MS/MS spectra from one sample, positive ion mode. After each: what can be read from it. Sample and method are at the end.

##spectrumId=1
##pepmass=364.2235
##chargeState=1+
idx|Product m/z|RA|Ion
1|108.081|68|C7H10N+
2|124.076|49|C7H10NO+
3|126.092|67|C7H12NO+
4|136.076|33|
5|144.081|53|C10H10N+
6|148.076|770|C9H10NO+
7|149.079|72|
8|150.092|148|C9H12NO+
9|160.076|320|C10H10NO+
10|161.079|45|
11|166.087|999|C9H12NO2+ (C10H18N2O2 lost)
12|167.090|90|
13|168.102|237|C9H14NO2+ (C10H16N2O2 lost)
14|178.087|141|C10H12NO2+ (C9H18N2O2 lost)
15|194.082|500|C10H12NO3+ (C9H18N2O lost)
16|195.085|53|
17|196.097|71|C10H14NO3+ (C9H16N2O lost)
18|273.160|418|C16H21N2O2+ (C3H9NO2 lost)
19|274.164|81|
20|275.176|94|C16H23N2O2+ (C3H7NO2 lost)
21|291.171|67|C16H23N2O3+ (C3H7NO lost)
22|293.186|36|
23|301.155|475|C17H21N2O3+ (C2H9NO lost)
24|302.158|82|
25|303.171|160|C17H23N2O3+ (C2H7NO lost)
26|319.165|380|C17H23N2O4+ (C2H7N lost)
27|320.169|86|
28|321.181|186|C17H25N2O4+ (C2H5N lost)
//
Tentative composition C19H30N3O4+. This ion alone may not settle the call. RT 197 s.

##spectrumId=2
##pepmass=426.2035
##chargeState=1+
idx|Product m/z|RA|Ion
1|70.066|72|C4H8N+
2|72.081|52|C4H10N+
3|81.034|104|C5H5O+
4|84.081|57|C5H10N+
5|86.097|177|C5H12N+
6|89.060|92|
7|95.049|49|C6H7O+
8|99.044|56|C5H7O2+
9|107.049|69|C7H7O+
10|116.071|150|C5H10NO2+
11|120.081|67|C8H10N+
12|133.086|61|
13|138.092|49|C8H12NO+
14|152.071|52|C8H10NO2+
15|155.071|110|C8H11O3+
16|166.086|51|C9H12NO2+
17|194.093|82|C9H12N3O2+
18|204.102|56|C12H14NO2+
19|213.103|49|C13H13N2O+
20|255.112|115|
21|273.124|999|C15H17N2O3+ (C8H11NO2 lost)
22|291.135|59|C15H19N2O4+ (C8H9NO lost)
23|350.188|80|C21H24N3O2+ (C2H4O3 lost)
24|376.166|58|C22H22N3O3+ (CH6O2 lost)
25|394.177|609|C22H24N3O4+ (CH4O lost)
26|395.181|145|
27|410.139|100|
28|426.200|121|C23H28N3O5+ (precursor)
//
Ion C23H28N3O5+, likely [M+H]+ of C23H27N3O5; structure open. This scan alone may not settle the call. RT 180 s.

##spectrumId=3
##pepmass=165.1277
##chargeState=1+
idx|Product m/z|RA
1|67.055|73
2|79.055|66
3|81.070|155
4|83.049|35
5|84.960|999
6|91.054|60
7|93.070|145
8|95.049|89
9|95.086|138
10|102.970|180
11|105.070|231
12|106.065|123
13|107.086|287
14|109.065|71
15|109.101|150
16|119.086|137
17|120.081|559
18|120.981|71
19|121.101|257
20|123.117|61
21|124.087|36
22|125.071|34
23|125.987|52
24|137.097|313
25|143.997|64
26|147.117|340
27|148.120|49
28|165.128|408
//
Mass differences fit H2O to 147.117, C2H4 to 137.097, C2H6O to 119.086. By mass alone: 147.117 C11H15+, 137.097 C9H13O+, 123.117 C9H15+, 121.101 C9H13+, 120.081 C8H10N+, 119.086 C9H11+, 109.101 C8H13+, 109.065 C7H9O+, 107.086 C8H11+, 106.065 C7H8N+, 105.070 C8H9+, 95.086 C7H11+, 95.049 C6H7O+, 93.070 C7H9+, 91.054 C7H7+, 81.070 C6H9+, 79.055 C6H7+, 67.055 C5H7+. Possible markers: 120.081 (phenylalanine immonium). RT 192 s.

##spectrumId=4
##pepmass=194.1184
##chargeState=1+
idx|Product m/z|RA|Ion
1|69.070|81|C5H9+ (C6H7NO2 lost)
2|81.034|133|C5H5O+ (C6H11NO lost)
3|81.070|41|C6H9+ (C5H7NO2 lost)
4|84.081|86|C5H10N+ (C6H6O2 lost)
5|86.097|250|C5H12N+ (C6H4O2 lost)
6|89.060|114|
7|93.070|41|C7H9+ (C4H7NO2 lost)
8|95.086|44|C7H11+ (C4H5NO2 lost)
9|107.086|71|C8H11+ (C3H5NO2 lost)
10|108.044|28|C6H6NO+ (C5H10O lost)
11|109.029|101|C6H5O2+ (C5H11N lost)
12|112.076|144|C6H10NO+ (C5H6O lost)
13|113.964|30|
14|121.102|42|C9H13+ (C2H3NO2 lost)
15|133.102|29|C10H13+ (CH3NO2 lost)
16|135.044|34|C8H7O2+ (C3H9N lost)
17|135.117|317|C10H15+ (CHNO2 lost)
18|136.040|228|C7H6NO2+ (C4H10 lost)
19|136.121|30|
20|148.112|35|C10H14N+ (CH2O2 lost)
21|149.060|32|C9H9O2+ (C2H7N lost)
22|149.962|33|
23|154.050|221|
24|154.123|301|
25|166.123|38|C10H16NO+ (CO lost)
26|177.164|58|
27|178.050|333|
28|194.118|999|C11H16NO2+ (precursor)
//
Ion C11H16NO2+, likely [M+H]+ of C11H15NO2; structure open. RT 181 s.

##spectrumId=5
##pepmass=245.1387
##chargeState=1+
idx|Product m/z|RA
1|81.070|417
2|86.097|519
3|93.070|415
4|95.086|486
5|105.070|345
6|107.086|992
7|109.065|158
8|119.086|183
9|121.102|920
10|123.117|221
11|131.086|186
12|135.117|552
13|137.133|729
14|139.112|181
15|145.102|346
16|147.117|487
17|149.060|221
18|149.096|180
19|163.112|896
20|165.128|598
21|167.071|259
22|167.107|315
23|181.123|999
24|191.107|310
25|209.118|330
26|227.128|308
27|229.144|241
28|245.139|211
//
Mass differences fit H2O to 227.128, 2 H2O to 209.118, 3 H2O to 191.107, CH2O2 + H2O to 181.123. By mass alone: 165.128 C11H17O+, 139.112 C9H15O+, 137.133 C10H17+, 135.117 C10H15+, 123.117 C9H15+, 121.102 C9H13+, 109.065 C7H9O+, 107.086 C8H11+, 95.086 C7H11+, 93.070 C7H9+, 86.097 C5H12N+, 81.070 C6H9+. Possible markers: 86.097 (leucine or isoleucine immonium). RT 189 s.

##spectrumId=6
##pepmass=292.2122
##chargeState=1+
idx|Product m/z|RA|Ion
1|100.076|999|
2|101.060|28|
3|101.079|23|
4|105.070|24|
5|107.049|35|
6|118.087|61|
7|131.050|28|
8|133.065|503|C9H9O+ (C5H21NO4 lost)
9|134.069|49|
10|147.081|32|
11|166.087|28|
12|175.076|171|
13|176.079|21|
14|177.091|47|
//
Composition C14H30NO5+; not identified further. This scan alone may not settle the call. RT 192 s.

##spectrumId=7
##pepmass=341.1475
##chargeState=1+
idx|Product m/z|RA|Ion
1|59.050|20|
2|71.050|23|C4H7O+
3|99.044|12|
4|131.071|21|
5|147.066|48|C6H11O4+ (C11H11N2Na lost)
6|166.050|81|C8H8NO3+ (C9H14NNaO lost)
7|217.071|544|C10H12NNaO3+•
8|218.075|54|
9|245.047|32|
10|295.142|23|C16H20N2NaO2+ (CH2O2 lost)
11|301.074|15|
12|313.153|45|C16H22N2NaO3+ (CO lost)
13|341.148|999|C17H22N2NaO4+ (precursor)
//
Tentative composition C17H22N2NaO4+. This scan alone may not settle the call. RT 192 s.

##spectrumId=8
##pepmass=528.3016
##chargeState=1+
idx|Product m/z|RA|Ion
1|70.066|398|C4H8N+
2|72.081|90|C4H10N+
3|81.034|122|C5H5O+
4|84.081|119|C5H10N+
5|86.097|495|C5H12N+
6|111.044|72|C6H7O2+
7|120.081|182|C8H10N+
8|127.087|69|
9|128.071|400|C6H10NO2+
10|136.076|104|C8H10NO+
11|143.118|81|
12|155.071|103|C8H11O3+
13|155.082|97|
14|195.118|103|C15H15+
15|227.175|82|
16|228.135|103|
17|229.155|266|
18|237.128|156|C17H17O+
19|255.211|89|C19H27+
20|283.134|149|C18H19O3+
21|311.128|227|
22|357.134|192|
23|375.144|66|
24|412.321|999|
25|413.324|263|
26|430.333|172|C27H44NO3+ (H2O4S lost)
27|510.290|653|C27H44NO6S+ (H2O lost)
28|511.293|248|
//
Tentative composition C27H46NO7S+. RT 182 s.

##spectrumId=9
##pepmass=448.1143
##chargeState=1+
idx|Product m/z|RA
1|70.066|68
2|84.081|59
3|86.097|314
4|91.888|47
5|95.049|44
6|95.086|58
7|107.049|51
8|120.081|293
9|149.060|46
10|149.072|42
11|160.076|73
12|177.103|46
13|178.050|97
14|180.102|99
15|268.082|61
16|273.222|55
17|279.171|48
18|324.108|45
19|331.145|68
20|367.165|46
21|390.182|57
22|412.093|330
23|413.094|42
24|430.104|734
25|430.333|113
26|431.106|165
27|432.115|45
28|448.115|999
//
Mass differences fit H2O to 430.104, 2 H2O to 412.093. Tentative formulas, best first: C23H18N3O7+ (score 0.83, explains 69%); C20H24ClNNaO7+ (score 0.16, explains 69%). If right, neutral C23H17N3O7, [M+H]+. If C23H18N3O7+: peaks explained: 430.104 C23H16N3O6+, 412.093 C23H14N3O5+, 178.050 C9H8NO3+, 160.076 C10H10NO+, 149.072 C8H9N2O+, 149.060 C9H9O2+, 120.081 C8H10N+, 107.049 C7H7O+, 95.049 C6H7O+, 70.066 C4H8N+. RT 191 s.

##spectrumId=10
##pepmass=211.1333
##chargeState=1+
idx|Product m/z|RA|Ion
1|55.055|84|C4H7+ (C8H12O3 lost)
2|67.055|163|C5H7+ (C7H12O3 lost)
3|69.070|189|C5H9+ (C7H10O3 lost)
4|79.055|147|C6H7+ (C6H12O3 lost)
5|81.070|586|C6H9+ (C6H10O3 lost)
6|83.049|83|C5H7O+ (C7H12O2 lost)
7|83.086|140|C6H11+ (C6H8O3 lost)
8|88.076|113|
9|91.054|240|C7H7+ (C5H12O3 lost)
10|93.070|161|C7H9+ (C5H10O3 lost)
11|95.086|149|C7H11+ (C5H8O3 lost)
12|97.065|163|C6H9O+ (C6H10O2 lost)
13|105.070|451|C8H9+ (C4H10O3 lost)
14|107.086|207|C8H11+ (C4H8O3 lost)
15|109.065|171|C7H9O+ (C5H10O2 lost)
16|119.086|321|C9H11+ (C3H8O3 lost)
17|121.102|215|C9H13+ (C3H6O3 lost)
18|123.117|335|C9H15+ (C3H4O3 lost)
19|129.070|87|C10H9+ (C2H10O3 lost)
20|131.086|98|C10H11+ (C2H8O3 lost)
21|133.102|149|C10H13+ (C2H6O3 lost)
22|135.117|79|C10H15+ (C2H4O3 lost)
23|147.117|999|C11H15+ (CH2O2 + H2O lost)
24|148.120|93|
25|157.102|265|C12H13+ (3 H2O lost)
26|165.128|313|C11H17O+ (CH2O2 lost)
27|175.112|214|C12H15O+ (2 H2O lost)
28|193.123|115|C12H17O2+ (H2O lost)
//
A weak lead: FA 12:2;O2, C12H20O4, [M+H-H2O]+. RT 186 s.

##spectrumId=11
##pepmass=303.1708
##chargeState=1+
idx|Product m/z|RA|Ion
1|107.049|101|C7H7O+ (C10H16N2O2 lost)
2|108.053|21|
3|124.076|219|C7H10NO+ (C10H13NO2 lost)
4|136.040|38|
5|138.092|48|C8H12NO+ (C9H11NO2 lost)
6|151.039|56|C8H7O3+ (C9H16N2 lost)
7|164.071|33|
8|166.087|20|
9|180.102|999|C10H14NO2+ (C7H9NO lost)
10|181.106|95|
11|286.071|78|
12|303.171|32|C17H23N2O3+ (precursor)
//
Tentative composition C17H23N2O3+. RT 188 s.

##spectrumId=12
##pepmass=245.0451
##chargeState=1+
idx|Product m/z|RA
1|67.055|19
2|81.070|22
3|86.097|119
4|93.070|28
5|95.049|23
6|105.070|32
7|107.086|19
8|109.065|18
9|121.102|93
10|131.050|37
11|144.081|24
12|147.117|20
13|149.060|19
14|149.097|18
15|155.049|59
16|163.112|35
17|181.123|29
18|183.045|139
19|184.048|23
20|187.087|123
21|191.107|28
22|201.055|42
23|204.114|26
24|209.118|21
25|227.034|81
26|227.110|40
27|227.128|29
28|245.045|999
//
Mass differences fit H2O to 227.034, CO2 to 201.055. RT 182 s.

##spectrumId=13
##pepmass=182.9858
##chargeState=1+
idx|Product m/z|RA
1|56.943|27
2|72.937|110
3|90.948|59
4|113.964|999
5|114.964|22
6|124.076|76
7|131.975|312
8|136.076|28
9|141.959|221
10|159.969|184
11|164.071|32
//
Reads as inorganic or metal-containing ion. RT 185 s.

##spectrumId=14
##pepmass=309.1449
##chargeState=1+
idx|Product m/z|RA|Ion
1|69.070|21|
2|81.070|27|
3|86.097|519|C5H12N+
4|87.100|29|
5|128.107|999|C7H14NO+ (C8H7NO4 lost)
6|129.111|78|
7|156.102|137|C8H14NO2+ (C7H7NO3 lost)
8|166.123|45|C10H16NO+ (C5H5NO4 lost)
9|243.077|29|
10|261.087|108|C13H13N2O4+ (C2H8O lost)
//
Tentative composition C15H21N2O5+. This spectrum alone may not be enough to confirm it. RT 191 s.

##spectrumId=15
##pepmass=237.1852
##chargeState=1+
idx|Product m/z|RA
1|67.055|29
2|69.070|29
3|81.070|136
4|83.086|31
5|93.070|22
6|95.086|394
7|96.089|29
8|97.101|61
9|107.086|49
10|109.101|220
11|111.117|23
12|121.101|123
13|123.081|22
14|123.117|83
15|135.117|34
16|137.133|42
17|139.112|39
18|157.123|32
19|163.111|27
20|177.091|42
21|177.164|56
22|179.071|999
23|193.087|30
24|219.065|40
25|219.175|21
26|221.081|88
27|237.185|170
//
Ion C15H25O2+, likely [M+H]+ of C15H24O2; structure open. RT 190 s.

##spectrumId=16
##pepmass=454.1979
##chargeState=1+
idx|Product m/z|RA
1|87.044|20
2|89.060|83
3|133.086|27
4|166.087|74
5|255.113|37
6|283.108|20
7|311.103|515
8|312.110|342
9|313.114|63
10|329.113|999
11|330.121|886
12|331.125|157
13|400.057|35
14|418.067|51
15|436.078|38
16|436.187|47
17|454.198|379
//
By mass alone: 166.087 C9H12NO2+, 89.060 C4H9O2+. RT 186 s.

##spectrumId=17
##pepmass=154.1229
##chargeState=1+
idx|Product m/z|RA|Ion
1|67.055|10|C5H7+ (C4H9NO lost)
2|72.081|8|C4H10N+ (C5H6O lost)
3|72.937|11|
4|86.097|30|C5H12N+ (C4H4O lost)
5|95.049|35|C6H7O+ (C3H9N lost)
6|95.086|27|C7H11+ (C2H5NO lost)
7|108.045|16|
8|109.101|21|C8H13+ (CH3NO lost)
9|113.964|29|
10|127.076|7|
11|128.107|10|C7H14NO+ (C2H2 lost)
12|131.975|7|
13|136.040|67|
14|154.123|999|C9H16NO+ (precursor)
//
Tentative composition C9H16NO+. RT 190 s.
Possible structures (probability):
gabapentin, NCC1(CC(=O)O)CCCCC1 as [M+H-H2O]+, p=30%
Gabapentin-lactam, O=C1CC2(CCCCC2)CN1 as [M+H]+, p=7%
something else, p=63%

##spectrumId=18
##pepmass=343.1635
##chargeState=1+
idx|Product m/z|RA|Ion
1|81.070|21|
2|86.097|40|C5H12N+
3|89.060|20|
4|95.086|27|
5|105.070|32|
6|107.049|20|
7|107.086|24|
8|120.081|962|C8H10N+
9|121.065|31|
10|121.084|97|
11|146.027|30|
12|149.060|28|
13|162.092|470|C10H12NO+ (C7H12NNaO3 lost)
14|163.095|53|
15|190.087|49|C11H12NO2+ (C6H12NNaO2 lost)
16|202.084|67|C10H13NNaO2+ (C7H11NO2 lost)
17|203.107|85|C13H15O2+ (C4H9N2NaO2 lost)
18|263.128|62|C15H19O4+ (C2H5N2Na lost)
19|273.185|21|
20|291.195|41|
21|297.157|35|
22|315.169|49|C16H24N2NaO3+ (CO lost)
23|325.082|21|
24|325.152|25|
25|343.163|999|C17H24N2NaO4+ (precursor)
//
Tentative composition C17H24N2NaO4+. This scan alone may not settle the call. RT 199 s.

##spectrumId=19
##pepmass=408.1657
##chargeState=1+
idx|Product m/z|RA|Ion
1|271.097|69|C16H15O4+ (C4H11NO4 lost)
2|281.081|102|C17H13O4+ (C3H13NO4 lost)
3|282.084|27|
4|283.097|24|
5|285.112|23|
6|298.084|22|
7|313.107|564|C18H17O5+ (C2H9NO3 lost)
8|314.111|112|
9|355.118|999|C20H19O6+ (2 H2O + NH3 lost)
10|356.121|260|
11|357.124|24|
12|373.129|157|C20H21O7+ (H2O + NH3 lost)
13|374.078|36|
14|374.132|34|
15|392.088|71|
//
Tentatively COc1cc(CCC(=O)O)cc(-c2cc(CCC(=O)O)cc(OC)c2O)c1O (C20H22O8, [M+NH4]+). Likely class: Phenylpropanoic acids. RT 196 s.
Possible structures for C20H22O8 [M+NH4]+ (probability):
COc1cc(CCC(=O)O)cc(-c2cc(CCC(=O)O)cc(OC)c2O)c1O, p=64%
something else, p=36%

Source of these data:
Organism: Homo sapiens
Mass spectrometer: Q Exactive
Preparation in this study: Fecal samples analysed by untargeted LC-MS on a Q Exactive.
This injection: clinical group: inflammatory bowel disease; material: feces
Title: IBD Stool Samples Metabolomics
Keywords: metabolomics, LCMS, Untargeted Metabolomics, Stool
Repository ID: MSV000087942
